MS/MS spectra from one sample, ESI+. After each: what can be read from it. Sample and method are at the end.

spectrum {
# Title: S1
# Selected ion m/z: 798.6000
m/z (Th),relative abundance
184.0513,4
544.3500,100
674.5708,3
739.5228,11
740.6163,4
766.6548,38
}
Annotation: Composition C45H85NO8P+; not identified further. A better scan would help confirm this. Observed at 19.2 min.

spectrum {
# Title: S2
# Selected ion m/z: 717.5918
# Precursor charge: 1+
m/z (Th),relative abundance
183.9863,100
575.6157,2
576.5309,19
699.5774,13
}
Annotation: Composition C40H82N2O6P+; not identified further. A better scan would help confirm this. Observed at 19.2 min.

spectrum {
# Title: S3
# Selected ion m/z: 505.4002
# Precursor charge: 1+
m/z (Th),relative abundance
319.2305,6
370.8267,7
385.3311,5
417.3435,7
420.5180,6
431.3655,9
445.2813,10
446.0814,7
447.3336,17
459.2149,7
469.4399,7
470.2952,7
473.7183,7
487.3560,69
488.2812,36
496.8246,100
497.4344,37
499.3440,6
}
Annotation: Ion formula probably C30H53N2O4+. A better scan would help confirm this. Observed at 19.5 min.

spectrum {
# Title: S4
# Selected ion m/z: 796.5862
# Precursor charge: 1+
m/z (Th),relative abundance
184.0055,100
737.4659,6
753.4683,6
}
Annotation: Ion formula probably C45H83NO8P+. A better scan would help confirm this. Observed at 19.6 min.

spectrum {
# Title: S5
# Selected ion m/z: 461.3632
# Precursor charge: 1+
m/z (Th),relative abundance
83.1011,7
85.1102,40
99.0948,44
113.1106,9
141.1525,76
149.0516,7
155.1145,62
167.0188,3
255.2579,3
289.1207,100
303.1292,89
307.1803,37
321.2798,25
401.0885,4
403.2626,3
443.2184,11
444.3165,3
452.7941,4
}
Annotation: Ion formula probably C29H49O4+. A better scan would help confirm this. Some main peaks are unassigned, so the spectrum may be mixed. Observed at 19.7 min.

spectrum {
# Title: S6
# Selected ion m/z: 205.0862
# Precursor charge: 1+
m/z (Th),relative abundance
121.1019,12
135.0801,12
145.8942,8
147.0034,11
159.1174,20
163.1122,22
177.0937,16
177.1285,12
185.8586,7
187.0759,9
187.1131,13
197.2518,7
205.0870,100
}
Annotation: Ion formula probably C12H13O3+. A better scan would help confirm this. Observed at 19.7 min.

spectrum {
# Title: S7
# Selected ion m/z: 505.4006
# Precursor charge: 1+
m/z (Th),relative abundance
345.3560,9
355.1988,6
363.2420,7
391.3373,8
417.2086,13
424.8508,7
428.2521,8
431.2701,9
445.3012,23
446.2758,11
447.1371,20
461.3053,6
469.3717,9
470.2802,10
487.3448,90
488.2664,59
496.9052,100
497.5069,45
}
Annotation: Ion formula probably C30H53N2O4+. A better scan would help confirm this. Some main peaks are unassigned, so the spectrum may be mixed. Observed at 19.8 min.

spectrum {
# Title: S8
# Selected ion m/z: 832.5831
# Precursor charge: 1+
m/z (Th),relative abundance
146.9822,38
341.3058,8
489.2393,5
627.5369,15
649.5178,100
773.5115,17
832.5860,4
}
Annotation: A weak lead: PC 38:4, C46H84NO8P, [M+Na]+. (p = 0.50). Observed at 20.6 min.
Peaks: 832.5860 = C46H84NNaO8P+ (precursor) | 773.5115 = C43H75NaO8P+ (loss of C3H9N) | 627.5369 = C41H71O4+ | 489.2393 = C25H39NaO6P+ | 341.3058 = C21H41O3+ | 146.9822 = C2H5NaO4P+

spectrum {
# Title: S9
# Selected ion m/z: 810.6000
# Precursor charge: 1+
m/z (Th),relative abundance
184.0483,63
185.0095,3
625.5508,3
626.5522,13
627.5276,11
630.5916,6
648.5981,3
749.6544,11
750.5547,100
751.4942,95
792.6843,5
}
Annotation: Composition C44H86NNaO8P+; not identified further. A better scan would help confirm this. Observed at 20.7 min.

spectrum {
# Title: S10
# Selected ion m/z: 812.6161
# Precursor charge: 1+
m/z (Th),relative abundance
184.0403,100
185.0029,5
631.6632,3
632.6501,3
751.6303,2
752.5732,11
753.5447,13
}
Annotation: A weak lead: PC 38:3, C46H86NO8P, [M+H]+. A better scan would help confirm this. (p = 0.63). Observed at 20.8 min.
Peaks: 753.5447 = C43H78O8P+ (loss of C3H9N) | 752.5732 = C44H81O7P+• | 184.0403 = C11H6NO2+

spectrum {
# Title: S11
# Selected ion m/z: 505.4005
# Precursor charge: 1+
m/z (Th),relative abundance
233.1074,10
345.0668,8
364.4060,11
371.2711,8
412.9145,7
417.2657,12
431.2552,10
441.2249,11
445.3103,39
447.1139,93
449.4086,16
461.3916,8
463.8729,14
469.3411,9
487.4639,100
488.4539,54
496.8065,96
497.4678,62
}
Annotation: Ion formula probably C30H53N2O4+. A better scan would help confirm this. Some main peaks are unassigned, so the spectrum may be mixed. Observed at 20.8 min.

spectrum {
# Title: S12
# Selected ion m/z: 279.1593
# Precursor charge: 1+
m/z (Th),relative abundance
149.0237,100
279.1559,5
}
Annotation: Ion C16H23O4+, likely [M+H]+ of C16H22O4; structure open. (p = 0.78). Observed at 20.9 min.
Ranked candidates for C16H22O4 [M+H]+: 30% Dibutyl phthalate, CCCCOC(=O)c1ccccc1C(=O)OCCCC | 7% Diisobutyl phthalate, CC(C)COC(=O)c1ccccc1C(=O)OCC(C)C | 6% Octyl hydrogen phthalate, CCCCCCCCOC(=O)c1ccccc1C(=O)O | 57% other
Peaks: 149.0237 = C8H5O3+

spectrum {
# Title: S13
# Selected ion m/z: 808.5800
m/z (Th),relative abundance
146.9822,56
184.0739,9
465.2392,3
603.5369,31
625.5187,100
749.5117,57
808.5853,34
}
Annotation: Ion formula probably C44H84NNaO8P+. Class: Glycerophospholipids. (p = 0.64). Observed at 20.9 min.
Peaks: 808.5853 = C44H84NNaO8P+ (precursor) | 749.5117 = C41H75NaO8P+ (loss of C3H9N) | 603.5369 = C39H71O4+ | 146.9822 = C2H5NaO4P+

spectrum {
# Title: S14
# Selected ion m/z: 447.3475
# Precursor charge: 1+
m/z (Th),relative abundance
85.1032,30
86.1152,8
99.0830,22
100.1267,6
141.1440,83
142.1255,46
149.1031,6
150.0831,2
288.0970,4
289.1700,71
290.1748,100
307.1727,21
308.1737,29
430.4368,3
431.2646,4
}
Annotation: Ion formula probably C28H47O4+. Some main peaks are unassigned, so the spectrum may be mixed. Observed at 20.9 min.

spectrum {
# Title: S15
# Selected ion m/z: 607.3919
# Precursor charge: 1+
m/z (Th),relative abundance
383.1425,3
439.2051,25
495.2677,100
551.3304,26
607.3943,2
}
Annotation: Ion C38H56O4P+, likely [M+H]+ of C38H55O4P; structure open. Class: Organic phosphoric acids and derivatives. (p = 0.88). Observed at 21.0 min.
Ranked candidates for C38H55O4P [M+H]+: 16% CC(C)(C)c1ccc(OP(=O)(Oc2ccc(C(C)(C)C)cc2C(C)(C)C)Oc2ccc(C(C)(C)C)cc2C(C)(C)C)cc1 (in silico) | 4% (2-tert-butylphenyl) bis(2,4-ditert-butylphenyl) phosphate, CC(C)(C)c1ccc(OP(=O)(Oc2ccccc2C(C)(C)C)Oc2ccc(C(C)(C)C)cc2C(C)(C)C)c(C(C)(C)C)c1 | 80% other
Peaks: 607.3943 = C38H56O4P+ (precursor) | 551.3304 = C34H48O4P+ (loss of C4H8) | 495.2677 = C30H40O4P+ | 439.2051 = C26H32O4P+

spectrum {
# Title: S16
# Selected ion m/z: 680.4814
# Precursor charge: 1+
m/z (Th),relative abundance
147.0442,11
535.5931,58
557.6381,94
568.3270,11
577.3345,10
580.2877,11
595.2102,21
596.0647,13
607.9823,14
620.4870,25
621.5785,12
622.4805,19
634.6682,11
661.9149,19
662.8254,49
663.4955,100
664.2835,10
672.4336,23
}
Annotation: Ion formula probably C42H67NO4P+. Another ion of the same compound would help confirm this. Some main peaks are unassigned, so the spectrum may be mixed. Observed at 21.0 min.

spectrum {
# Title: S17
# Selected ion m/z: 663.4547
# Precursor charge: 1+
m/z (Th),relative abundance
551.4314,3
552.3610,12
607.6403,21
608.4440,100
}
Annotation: Composition C42H64O4P+; not identified further. A better scan would help confirm this. Some main peaks are unassigned, so the spectrum may be mixed. Observed at 21.1 min.

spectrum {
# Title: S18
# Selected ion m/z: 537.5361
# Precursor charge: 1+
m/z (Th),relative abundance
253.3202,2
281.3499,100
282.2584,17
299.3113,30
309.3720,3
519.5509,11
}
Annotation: Composition C34H69N2O2+; not identified further. A better scan would help confirm this. Some main peaks are unassigned, so the spectrum may be mixed. Observed at 21.3 min.

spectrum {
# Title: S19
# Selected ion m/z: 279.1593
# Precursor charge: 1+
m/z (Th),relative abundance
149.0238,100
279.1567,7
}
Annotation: Ion C16H23O4+, likely [M+H]+ of C16H22O4; structure open. Class: Benzene and substituted derivatives. A better scan would help confirm this. (p = 0.89). Observed at 21.5 min.
Ranked candidates for C16H22O4 [M+H]+: 47% Dibutyl phthalate, CCCCOC(=O)c1ccccc1C(=O)OCCCC | 6% Diisobutyl phthalate, CC(C)COC(=O)c1ccccc1C(=O)OCC(C)C | 4% Octyl hydrogen phthalate, CCCCCCCCOC(=O)c1ccccc1C(=O)O | 43% other
Peaks: 279.1567 = C16H23O4+ (precursor) | 149.0238 = C8H5O3+

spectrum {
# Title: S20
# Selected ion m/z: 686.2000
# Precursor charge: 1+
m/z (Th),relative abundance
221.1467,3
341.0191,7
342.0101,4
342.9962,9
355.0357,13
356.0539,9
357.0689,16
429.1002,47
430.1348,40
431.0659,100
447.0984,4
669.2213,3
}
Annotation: Reads as siloxane background ion. A better scan would help confirm this. (p = 0.93). Observed at 21.6 min.

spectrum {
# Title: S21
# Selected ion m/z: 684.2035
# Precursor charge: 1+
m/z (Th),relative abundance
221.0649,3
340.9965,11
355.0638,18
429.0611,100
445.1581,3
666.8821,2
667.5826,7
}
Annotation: Reads as siloxane background ion. A better scan would help confirm this. (p = 0.93). Observed at 21.7 min.

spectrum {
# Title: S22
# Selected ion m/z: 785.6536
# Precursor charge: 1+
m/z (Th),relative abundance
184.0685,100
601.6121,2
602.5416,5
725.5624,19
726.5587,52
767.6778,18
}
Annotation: Composition C45H90N2O6P+; not identified further. Observed at 21.8 min.

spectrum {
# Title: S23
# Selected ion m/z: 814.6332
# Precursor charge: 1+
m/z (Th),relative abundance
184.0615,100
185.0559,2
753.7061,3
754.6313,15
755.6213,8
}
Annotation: Ion C46H89NO8P+, likely [M+H]+ of C46H88NO8P; structure open. Class: Glycerophospholipids. A better scan would help confirm this. (p = 0.86). Observed at 21.9 min.
Peaks: 184.0615 = C8H10NO4+

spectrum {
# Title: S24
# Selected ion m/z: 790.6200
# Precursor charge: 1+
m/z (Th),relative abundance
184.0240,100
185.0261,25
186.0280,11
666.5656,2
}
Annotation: Ion formula probably C47H84NO8+. Observed at 22.0 min.
Peaks: 184.0240 = C7H6NO5+

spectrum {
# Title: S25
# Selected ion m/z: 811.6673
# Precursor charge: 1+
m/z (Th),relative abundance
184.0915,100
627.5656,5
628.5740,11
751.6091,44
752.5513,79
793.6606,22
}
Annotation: Ion formula probably C47H92N2O6P+. A better scan would help confirm this. Some main peaks are unassigned, so the spectrum may be mixed. Observed at 22.0 min.

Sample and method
Acquired on: LTQ Velos ETD
This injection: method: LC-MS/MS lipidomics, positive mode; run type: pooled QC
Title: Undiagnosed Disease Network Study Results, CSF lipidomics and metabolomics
